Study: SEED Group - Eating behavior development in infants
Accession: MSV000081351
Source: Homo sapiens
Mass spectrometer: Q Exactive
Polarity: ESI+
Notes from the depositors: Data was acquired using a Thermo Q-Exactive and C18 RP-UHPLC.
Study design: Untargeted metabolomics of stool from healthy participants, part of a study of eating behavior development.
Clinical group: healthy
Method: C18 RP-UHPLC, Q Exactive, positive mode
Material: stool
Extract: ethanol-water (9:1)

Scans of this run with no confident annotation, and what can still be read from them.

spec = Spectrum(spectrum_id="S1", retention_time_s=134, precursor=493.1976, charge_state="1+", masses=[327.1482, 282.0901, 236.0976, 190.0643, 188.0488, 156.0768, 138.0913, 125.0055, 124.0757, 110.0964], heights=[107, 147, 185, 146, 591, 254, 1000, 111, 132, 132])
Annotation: Fragments with one fitting formula: 156.0768 C6H10N3O2+, 138.0913 C8H12NO+, 124.0757 C7H10NO+, 110.0964 C7H12N+. No confident formula. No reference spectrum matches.

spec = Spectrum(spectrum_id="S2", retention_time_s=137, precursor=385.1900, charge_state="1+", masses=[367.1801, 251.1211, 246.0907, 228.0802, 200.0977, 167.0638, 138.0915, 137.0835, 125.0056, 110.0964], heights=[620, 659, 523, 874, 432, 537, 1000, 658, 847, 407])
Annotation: Losses from the precursor: H2O to 367.1801. Formula candidates: C17H29N4O4S+ 0.50. The first would be C17H28N4O4S as [M+H]+. If C17H29N4O4S+: fragments: 367.1801 C17H27N4O3S+, 251.1211 C13H19N2OS+, 246.0907 C9H16N3O3S+, 228.0802 C9H14N3O2S+, 167.0638 C8H11N2S+, 138.0915 C8H12NO+, 125.0056 C6H5OS+, 110.0964 C7H12N+. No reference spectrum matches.

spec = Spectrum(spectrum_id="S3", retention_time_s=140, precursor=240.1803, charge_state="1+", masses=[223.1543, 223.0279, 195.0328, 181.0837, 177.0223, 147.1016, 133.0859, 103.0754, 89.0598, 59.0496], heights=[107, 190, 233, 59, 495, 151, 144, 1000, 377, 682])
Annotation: Tentative composition C10H26NO5+. This spectrum alone may not be enough to confirm it. Confidence 0.58.
Fragment ions: m/z 59.0496 C3H7O+; m/z 89.0598 C4H9O2+; m/z 103.0754 C5H11O2+; m/z 147.1016 C7H15O3+ loss of C3H11NO2; m/z 223.1543 C10H23O5+ loss of NH3
Ranked candidates for C10H22O5 [M+NH4]+: 53% Tetraglyme, COCCOCCOCCOCCOC; 47% something else

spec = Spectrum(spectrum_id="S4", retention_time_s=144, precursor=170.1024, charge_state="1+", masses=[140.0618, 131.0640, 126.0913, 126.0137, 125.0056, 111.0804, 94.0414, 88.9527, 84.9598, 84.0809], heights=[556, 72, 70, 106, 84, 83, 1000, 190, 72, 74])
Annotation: No confident formula. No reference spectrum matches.

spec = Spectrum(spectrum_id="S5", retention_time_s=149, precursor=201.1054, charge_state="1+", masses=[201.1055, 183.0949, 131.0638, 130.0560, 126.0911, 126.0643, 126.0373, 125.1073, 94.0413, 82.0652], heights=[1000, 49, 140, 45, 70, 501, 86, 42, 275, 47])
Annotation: Fragments with one fitting formula: 126.0911 C7H12NO+, 125.1073 C7H13N2+, 82.0652 C5H8N+. No confident formula. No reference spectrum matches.

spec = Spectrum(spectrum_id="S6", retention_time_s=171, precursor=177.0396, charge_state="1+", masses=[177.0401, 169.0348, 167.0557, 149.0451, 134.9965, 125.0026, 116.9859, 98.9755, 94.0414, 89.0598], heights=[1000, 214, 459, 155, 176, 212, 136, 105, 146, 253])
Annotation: Losses from the precursor: CO to 149.0451. Fragments with one fitting formula: 89.0598 C4H9O2+. Possible markers: 89.0598 (polyethylene glycol unit). No confident formula. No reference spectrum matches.

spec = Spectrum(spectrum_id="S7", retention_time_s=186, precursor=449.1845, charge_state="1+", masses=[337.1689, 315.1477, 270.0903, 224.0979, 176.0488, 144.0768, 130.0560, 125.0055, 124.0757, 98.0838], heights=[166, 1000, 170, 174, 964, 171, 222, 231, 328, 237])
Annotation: Fragments with one fitting formula: 144.0768 C5H10N3O2+, 124.0757 C7H10NO+. Formula candidates: C21H29N4O5S+ 0.26. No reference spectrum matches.

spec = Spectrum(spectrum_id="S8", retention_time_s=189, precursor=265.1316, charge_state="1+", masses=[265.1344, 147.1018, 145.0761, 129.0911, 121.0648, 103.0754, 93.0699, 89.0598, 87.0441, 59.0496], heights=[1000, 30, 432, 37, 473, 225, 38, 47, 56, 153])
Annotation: Fragments with one fitting formula: 147.1018 C7H15O3+, 145.0761 C9H9N2+, 129.0911 C7H13O2+, 121.0648 C8H9O+, 103.0754 C5H11O2+, 93.0699 C7H9+, 89.0598 C4H9O2+, 87.0441 C4H7O2+, 59.0496 C3H7O+. No confident formula. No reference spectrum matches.
